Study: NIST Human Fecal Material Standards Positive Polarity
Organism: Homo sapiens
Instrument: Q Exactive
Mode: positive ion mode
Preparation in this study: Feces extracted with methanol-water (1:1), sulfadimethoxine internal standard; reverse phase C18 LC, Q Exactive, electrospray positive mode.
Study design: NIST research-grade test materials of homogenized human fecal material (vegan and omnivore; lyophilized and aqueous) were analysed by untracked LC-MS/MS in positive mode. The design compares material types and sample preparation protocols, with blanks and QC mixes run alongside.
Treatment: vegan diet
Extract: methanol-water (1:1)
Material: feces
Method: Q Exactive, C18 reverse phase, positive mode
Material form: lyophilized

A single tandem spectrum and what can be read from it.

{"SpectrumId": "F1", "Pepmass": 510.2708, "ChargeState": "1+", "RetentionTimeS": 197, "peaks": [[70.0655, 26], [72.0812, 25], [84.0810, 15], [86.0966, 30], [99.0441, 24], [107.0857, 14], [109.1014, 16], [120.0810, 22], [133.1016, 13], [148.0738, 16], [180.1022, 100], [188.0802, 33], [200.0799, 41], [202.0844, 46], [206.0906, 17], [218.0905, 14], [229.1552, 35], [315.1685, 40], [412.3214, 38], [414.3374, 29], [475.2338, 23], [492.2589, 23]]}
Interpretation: Losses from the precursor: H2O + NH3 to 475.2338. Low-mass fragments fit 133.1016 C10H13+, 120.0810 C8H10N+, 109.1014 C8H13+, 107.0857 C8H11+, 99.0441 C5H7O2+, 86.0966 C5H12N+, 84.0810 C5H10N+, 72.0812 C4H10N+, 70.0655 C4H8N+. Often a marker: 120.0810 (phenylalanine immonium), 70.0655 (proline immonium); isomers are possible. Formula: undetermined. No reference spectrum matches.
